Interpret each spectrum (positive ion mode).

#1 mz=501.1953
- abundant: 383.132 [C16H24NaO9+]; 501.194 [C21H34NaO12+ precursor]
- less abundant: 203.053 [C6H12NaO6+]; 221.079 [C10H14NaO4+]; 401.142 [C16H26NaO10+]
- low abundance: 141.052 [C5H10NaO3+]
What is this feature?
Tentatively Kanokoside B, CC(C)CC(=O)OC1OC=C(COC2OC(CO)C(O)C(O)C2O)C2CC(O)C(O)(CO)C12 or a related isomer (C21H34O12, [M+Na]+). Retention 149 s.

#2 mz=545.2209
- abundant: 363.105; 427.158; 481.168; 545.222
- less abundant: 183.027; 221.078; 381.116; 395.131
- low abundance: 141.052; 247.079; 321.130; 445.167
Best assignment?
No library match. No confident formula. Retention 226 s.

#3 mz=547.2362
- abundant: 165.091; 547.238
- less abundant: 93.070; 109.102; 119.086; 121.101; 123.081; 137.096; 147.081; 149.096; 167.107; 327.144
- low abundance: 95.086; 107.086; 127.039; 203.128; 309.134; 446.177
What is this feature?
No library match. Ranked ion formulas (unconfirmed): C25H39O13+, score 0.38. Low-mass fragments fit 137.096 C9H13O+, 127.039 C6H7O3+, 123.081 C8H11O+, 119.086 C9H11+, 109.102 C8H13+, 107.086 C8H11+, 95.086 C7H11+, 93.070 C7H9+. Retention 222 s.

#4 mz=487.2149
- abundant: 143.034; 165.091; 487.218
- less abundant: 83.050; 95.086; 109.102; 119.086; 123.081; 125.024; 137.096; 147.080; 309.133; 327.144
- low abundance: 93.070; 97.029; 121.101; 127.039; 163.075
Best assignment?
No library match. Ranked ion formulas (unconfirmed): C27H35O6S+, score 0.16; C23H35O11+, score 0.11. Low-mass fragments fit 137.096 C9H13O+, 125.024 C6H5O3+, 123.081 C8H11O+, 119.086 C9H11+, 109.102 C8H13+, 95.086 C7H11+, 83.050 C5H7O+. Retention 224 s.

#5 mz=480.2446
- abundant: 181.086 [C10H13O3+]
- less abundant: 135.081; 163.075; 199.097 [C10H15O4+]; 309.134
- low abundance: 107.086; 153.091; 198.113
What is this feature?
Tentatively Patrinoside, CC(C)CC(=O)OC1OC=C(COC2OC(CO)C(O)C(O)C2O)C2CC(O)C(CO)C12 or a related isomer (C21H34O11, [M+NH4]+). Likely class: Prenol lipids. Retention 121 s.
Possible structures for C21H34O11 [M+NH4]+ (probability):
Patrinoside, CC(C)CC(=O)OC1OC=C(COC2OC(CO)C(O)C(O)C2O)C2CC(O)C(CO)C12: 0.29
Valerosidate, CC(C)CC(=O)OC1OC=C(COC2OC(CO)C(O)C(O)C2O)C2CC(O)C(C)(O)C12: 0.09
none of these: 0.62

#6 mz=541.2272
- abundant: 135.081; 163.075; 181.086 [C10H13O3+]
- less abundant: 93.070 [C7H9+]; 95.050 [C6H7O+]; 107.086 [C8H11+]; 117.070 [C9H9+]; 119.086 [C9H11+]; 127.039 [C6H7O3+]; 133.065 [C9H9O+]; 145.065 [C10H9O+]; 147.081; 165.091; 173.045 [C7H9O5+]; 179.070 [C10H11O3+]; 199.097 [C10H15O4+]; 323.113 [C16H19O7+]; 325.127 [C16H21O7+]
What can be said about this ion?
Likely formula C26H36O12 ([M+H]+, ion C26H37O12+). Retention 200 s.

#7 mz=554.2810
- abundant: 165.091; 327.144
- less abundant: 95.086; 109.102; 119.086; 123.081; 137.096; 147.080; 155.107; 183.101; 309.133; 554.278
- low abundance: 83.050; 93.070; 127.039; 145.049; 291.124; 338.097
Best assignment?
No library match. No confident formula. Low-mass fragments fit 137.096 C9H13O+, 123.081 C8H11O+, 119.086 C9H11+, 109.102 C8H13+, 95.086 C7H11+. Retention 118 s.

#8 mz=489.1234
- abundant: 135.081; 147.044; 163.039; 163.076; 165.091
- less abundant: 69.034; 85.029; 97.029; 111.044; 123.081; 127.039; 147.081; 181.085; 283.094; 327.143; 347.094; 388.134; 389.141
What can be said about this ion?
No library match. Ranked ion formulas (unconfirmed): C18H26NaO14+, score 0.16. Low-mass fragments fit 127.039 C6H7O3+, 123.081 C8H11O+, 111.044 C6H7O2+, 97.029 C5H5O2+, 85.029 C4H5O2+, 69.034 C4H5O+. Retention 115 s.

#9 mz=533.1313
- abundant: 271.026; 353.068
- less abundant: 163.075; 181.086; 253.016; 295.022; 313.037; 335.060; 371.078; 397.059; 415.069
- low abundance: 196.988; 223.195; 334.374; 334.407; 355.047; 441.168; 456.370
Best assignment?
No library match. Ranked ion formulas (unconfirmed): C29H22N2NaO7+, score 0.10. Neutral losses: C6H10O5 to 371.078, C6H12O6 to 353.068. Retention 141 s.

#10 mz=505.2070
- abundant: 95.050 [C6H7O+]; 127.039 [C6H7O3+]; 135.081; 163.076; 165.091; 173.045 [C7H9O5+]; 179.071 [C10H11O3+]; 181.086 [C10H13O3+]; 307.118 [C16H19O6+]; 323.113 [C16H19O7+]
- less abundant: 69.034 [C4H5O+]; 79.055 [C6H7+]; 93.070 [C7H9+]; 97.065 [C6H9O+]; 107.086 [C8H11+]; 117.070 [C9H9+]; 133.065 [C9H9O+]; 145.065 [C10H9O+]
Best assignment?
Ion formula probably C26H33O10+. Retention 124 s.

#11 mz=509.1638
- abundant: 181.086 [C10H13O3+]; 182.089; 367.136 [C16H24NaO8+]; 509.163 [C22H30NaO12+ precursor]
- less abundant: 135.081; 163.076; 164.079; 199.097 [C10H15O4+]; 200.100; 226.144; 227.147; 309.134 [C16H21O6+]; 310.137; 385.148
- low abundance: 136.084; 165.016 [C6H6NaO4+]; 165.091; 391.218
Which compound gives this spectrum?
Likely formula C22H30O12 ([M+Na]+, ion C22H30NaO12+). This scan alone may not settle the call. Retention 209 s.

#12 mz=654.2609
- abundant: 181.086 [C10H13O3+]
- less abundant: 135.081; 163.075; 198.113 [C10H16NO3+]; 199.097 [C10H15O4+]
- low abundance: 107.086; 117.070; 133.065; 153.091
Which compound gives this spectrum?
Likely formula C27H40O17 ([M+NH4]+, ion C27H44NO17+). Retention 213 s.

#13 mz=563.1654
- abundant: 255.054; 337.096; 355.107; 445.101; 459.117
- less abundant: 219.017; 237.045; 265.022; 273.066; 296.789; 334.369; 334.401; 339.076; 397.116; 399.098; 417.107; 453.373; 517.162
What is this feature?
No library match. Ranked ion formulas (unconfirmed): C29H27N2O10+, score 0.35. Neutral losses: CH2O2 to 517.162, C6H10O4 to 417.107. Retention 146 s.

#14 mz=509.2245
- abundant: 95.086 [C7H11+]; 109.102 [C8H13+]; 123.081 [C8H11O+]; 137.096 [C9H13O+]; 147.081; 165.091; 327.144 [C16H23O7+]
- less abundant: 69.034 [C4H5O+]; 83.050 [C5H7O+]; 85.029 [C4H5O2+]; 93.070 [C7H9+]; 99.045 [C5H7O2+]; 111.044 [C6H7O2+]; 119.086 [C9H11+]; 121.102; 127.039 [C6H7O3+]; 129.055 [C6H9O3+]; 309.133
Which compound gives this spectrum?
Likely formula C22H36O13 ([M+H]+, ion C22H37O13+). Retention 115 s.

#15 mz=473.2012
- abundant: 147.081; 165.091; 473.200 [C22H33O11+ precursor]
- less abundant: 69.034 [C4H5O+]; 83.050 [C5H7O+]; 107.086 [C8H11+]; 109.102 [C8H13+]; 111.045 [C6H7O2+]; 119.086 [C9H11+]; 121.101; 123.081 [C8H11O+]; 127.039 [C6H7O3+]; 129.055 [C6H9O3+]; 137.096 [C9H13O+]; 147.044 [C9H7O2+]; 157.050 [C7H9O4+]; 309.133 [C16H21O6+]; 311.149 [C16H23O6+]
Best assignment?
Ion formula probably C22H33O11+. Retention 206 s.

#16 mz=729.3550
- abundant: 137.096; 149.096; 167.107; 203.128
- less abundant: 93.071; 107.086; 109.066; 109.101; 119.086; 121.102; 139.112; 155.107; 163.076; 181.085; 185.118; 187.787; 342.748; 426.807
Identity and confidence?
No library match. Ranked ion formulas (unconfirmed): C32H57O18+, score 0.89. The first would be C32H56O18 as [M+H]+. If C32H57O18+: peaks explained: 203.128 C10H19O4+, 185.118 C10H17O3+, 181.085 C10H13O3+, 155.107 C9H15O2+, 139.112 C9H15O+, 137.096 C9H13O+, 119.086 C9H11+, 109.101 C8H13+, 109.066 C7H9O+, 107.086 C8H11+, 93.071 C7H9+. Retention 137 s.

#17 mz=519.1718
- abundant: 117.070 [C9H9+]; 163.076; 181.086 [C10H13O3+]; 199.097 [C10H15O4+]
- less abundant: 85.029 [C4H5O2+]; 105.070 [C8H9+]; 107.086 [C8H11+]; 119.086 [C9H11+]; 133.065 [C9H9O+]; 135.081; 145.065 [C10H9O+]; 147.044 [C9H7O2+]; 151.076 [C9H11O2+]; 251.086 [C20H11+]; 265.065; 299.060 [C9H15O11+]; 350.133; 419.126
Annotation?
Ion formula probably C22H31O14+. Retention 213 s.

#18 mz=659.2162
- abundant: 541.153
- less abundant: 221.079 [C10H14NaO4+]; 321.130 [C15H22NaO6+]; 361.074 [C12H18NaO11+]; 559.165; 659.217 [C27H40NaO17+ precursor]
- low abundance: 141.052
Annotation?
Ion formula probably C27H40NaO17+. Retention 213 s.

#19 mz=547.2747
- abundant: 119.086 [C9H11+]; 123.081 [C8H11O+]; 137.096 [C9H13O+]; 147.080; 149.096; 165.091; 167.107; 327.144 [C16H23O7+]
- less abundant: 93.070 [C7H9+]; 95.086 [C7H11+]; 107.086 [C8H11+]; 109.065 [C7H9O+]; 109.102 [C8H13+]; 121.101; 127.039 [C6H7O3+]; 309.133 [C16H21O6+]; 385.148 [C18H25O9+]; 499.179
What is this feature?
Likely formula C26H42O12 ([M+H]+, ion C26H43O12+). Retention 225 s.

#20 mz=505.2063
- abundant: 95.050 [C6H7O+]; 97.065 [C6H9O+]; 117.070 [C9H9+]; 127.039 [C6H7O3+]; 135.081; 145.065 [C10H9O+]; 163.075; 165.091; 173.045 [C7H9O5+]; 179.070 [C10H11O3+]; 181.086 [C10H13O3+]; 307.118 [C16H19O6+]; 323.113 [C16H19O7+]
- less abundant: 69.034 [C4H5O+]; 93.070 [C7H9+]; 107.086 [C8H11+]; 119.086 [C9H11+]; 505.207 [C26H33O10+ precursor]
Best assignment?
Ion formula probably C26H33O10+. Retention 200 s.

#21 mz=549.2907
- abundant: 123.081 [C8H11O+]; 139.112 [C9H15O+]; 151.112 [C10H15O+]; 165.091; 169.122 [C10H17O2+]; 187.133 [C10H19O3+]; 327.144 [C16H23O7+]
- less abundant: 93.070 [C7H9+]; 95.086 [C7H11+]; 109.102 [C8H13+]; 119.086 [C9H11+]; 121.101; 123.117 [C9H15+]; 127.039 [C6H7O3+]; 137.096 [C9H13O+]; 147.081; 205.144 [C10H21O4+]; 309.134
Which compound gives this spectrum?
Ion formula probably C26H45O12+. Retention 231 s.

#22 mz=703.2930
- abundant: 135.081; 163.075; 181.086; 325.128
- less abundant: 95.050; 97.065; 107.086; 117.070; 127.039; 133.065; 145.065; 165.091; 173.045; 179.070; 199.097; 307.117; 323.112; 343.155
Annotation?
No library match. Ranked ion formulas (unconfirmed): C31H47N2O16+, score 0.43. Low-mass fragments fit 127.039 C6H7O3+, 117.070 C9H9+, 107.086 C8H11+, 97.065 C6H9O+, 95.050 C6H7O+. Retention 201 s.

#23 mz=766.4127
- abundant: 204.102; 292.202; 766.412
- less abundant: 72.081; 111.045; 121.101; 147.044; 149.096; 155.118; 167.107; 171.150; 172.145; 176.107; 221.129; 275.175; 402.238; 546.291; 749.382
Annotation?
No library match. No confident formula. Low-mass fragments fit 171.150 C9H19N2O+, 155.118 C8H15N2O+, 111.045 C6H7O2+, 72.081 C4H10N+. Retention 219 s.

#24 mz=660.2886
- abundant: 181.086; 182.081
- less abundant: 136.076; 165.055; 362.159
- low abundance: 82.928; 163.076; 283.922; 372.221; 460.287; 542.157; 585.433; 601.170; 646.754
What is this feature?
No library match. Ranked ion formulas (unconfirmed): C34H43N3NaO9+, score 0.15. Low-mass fragments fit 136.076 C8H10NO+. Possible markers: 136.076 (tyrosine immonium). Retention 137 s.

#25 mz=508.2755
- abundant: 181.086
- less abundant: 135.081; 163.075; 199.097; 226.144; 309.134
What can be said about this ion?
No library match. Ranked ion formulas (unconfirmed): C23H42NO11+, score 0.82. The first would be C23H38O11 as [M+NH4]+. If C23H42NO11+: fragments: 226.144 C12H20NO3+, 199.097 C10H15O4+, 181.086 C10H13O3+. Retention 170 s.

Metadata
Source: Penstemon hirsutus
MS platform: Orbitrap Fusion
Study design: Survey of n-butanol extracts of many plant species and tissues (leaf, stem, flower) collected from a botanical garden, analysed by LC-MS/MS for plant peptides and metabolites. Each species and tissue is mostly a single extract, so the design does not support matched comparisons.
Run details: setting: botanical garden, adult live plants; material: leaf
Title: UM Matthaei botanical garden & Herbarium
Keywords: Plant peptides
